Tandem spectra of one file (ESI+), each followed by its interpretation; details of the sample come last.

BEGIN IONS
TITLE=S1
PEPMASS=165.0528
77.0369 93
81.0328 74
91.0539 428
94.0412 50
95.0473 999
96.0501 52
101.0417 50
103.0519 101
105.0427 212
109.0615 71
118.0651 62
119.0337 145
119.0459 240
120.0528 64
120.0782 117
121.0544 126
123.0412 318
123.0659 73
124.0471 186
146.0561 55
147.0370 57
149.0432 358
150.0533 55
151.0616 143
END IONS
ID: The ion is C9H9O3+. A better scan would help confirm this. Estimated probability 0.95. Elutes at 0.3 min.
Fragment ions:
  77.0369: C6H5+
  81.0328: C5H5O+
  91.0539: C7H7+
  95.0473: C6H7O+
  103.0519: C8H7+
  119.0459: C8H7O+
  123.0412: C7H7O2+

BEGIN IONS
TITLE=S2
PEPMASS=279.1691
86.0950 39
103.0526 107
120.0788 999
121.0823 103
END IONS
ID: Tentatively 2-[[(2S)-2-amino-3-phenylpropanoyl]amino]hexanoic acid, CCCCC(NC(=O)C(N)Cc1ccccc1)C(=O)O or a related isomer (C15H22N2O3, [M+H]+). Likely class: Carboxylic acids and derivatives. Estimated probability 0.52. Elutes at 2.6 min.
Fragment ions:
  103.0526: C8H7+
  120.0788: C8H10N+

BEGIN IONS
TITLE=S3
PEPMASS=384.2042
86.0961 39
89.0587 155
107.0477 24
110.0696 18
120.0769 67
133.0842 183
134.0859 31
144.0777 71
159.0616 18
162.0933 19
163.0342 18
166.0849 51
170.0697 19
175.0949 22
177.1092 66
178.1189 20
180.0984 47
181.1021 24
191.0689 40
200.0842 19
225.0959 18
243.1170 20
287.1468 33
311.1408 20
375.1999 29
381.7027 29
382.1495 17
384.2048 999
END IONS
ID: Small ions: 89.0587 C4H9O2+, 86.0961 C5H12N+. Formula: undetermined. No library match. Elutes at 3.3 min.

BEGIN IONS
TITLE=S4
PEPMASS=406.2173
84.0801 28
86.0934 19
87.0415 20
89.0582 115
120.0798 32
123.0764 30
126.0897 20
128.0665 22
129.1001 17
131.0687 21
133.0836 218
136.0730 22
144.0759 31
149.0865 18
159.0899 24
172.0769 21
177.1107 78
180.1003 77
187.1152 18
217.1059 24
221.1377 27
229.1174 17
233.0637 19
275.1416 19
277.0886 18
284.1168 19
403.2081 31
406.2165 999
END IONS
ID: Small ions: 89.0582 C4H9O2+, 87.0415 C4H7O2+, 84.0801 C5H10N+. Formula: undetermined. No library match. Elutes at 3.3 min.

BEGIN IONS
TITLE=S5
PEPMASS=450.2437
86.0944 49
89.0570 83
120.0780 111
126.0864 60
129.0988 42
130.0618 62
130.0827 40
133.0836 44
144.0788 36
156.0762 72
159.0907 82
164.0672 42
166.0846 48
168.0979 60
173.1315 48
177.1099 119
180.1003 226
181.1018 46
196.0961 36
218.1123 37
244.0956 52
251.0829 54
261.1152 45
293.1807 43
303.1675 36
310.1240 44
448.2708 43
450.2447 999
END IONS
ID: Small ions: 89.0570 C4H9O2+, 86.0944 C5H12N+. Formula: undetermined. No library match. Elutes at 3.4 min.

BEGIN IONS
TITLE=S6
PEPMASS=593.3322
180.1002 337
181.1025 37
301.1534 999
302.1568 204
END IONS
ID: [M+H]+ of C33H44N4O6; best candidate, uncertain: Urobilinogen, CCC1=C(C)C(Cc2[nH]c(Cc3[nH]c(CC4NC(=O)C(C)=C4CC)c(C)c3CCC(=O)O)c(CCC(=O)O)c2C)NC1=O. Likely class: Tetrapyrroles and derivatives. A better scan would help confirm this. Estimated probability 0.54. Elutes at 5.7 min.
Fragment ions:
  180.1002: C10H14NO2+
Possible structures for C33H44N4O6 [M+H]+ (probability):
  Urobilinogen, CCC1=C(C)C(Cc2[nH]c(Cc3[nH]c(CC4NC(=O)C(C)=C4CC)c(C)c3CCC(=O)O)c(CCC(=O)O)c2C)NC1=O: 54%
  something else: 46%

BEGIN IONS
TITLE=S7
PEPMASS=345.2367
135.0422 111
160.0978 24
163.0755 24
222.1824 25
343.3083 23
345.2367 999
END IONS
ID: Ion formula probably C20H34NaO3+. Another ion of the same compound would help confirm this. Estimated probability 0.86. Elutes at 6.0 min.
Fragment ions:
  135.0422: C8H7O2+
  345.2367: precursor

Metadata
Source: Homo sapiens
MS platform: maXis
Sample metadata: material: homogenized human fecal material; method: positive polarity, maXis Q-TOF
Title: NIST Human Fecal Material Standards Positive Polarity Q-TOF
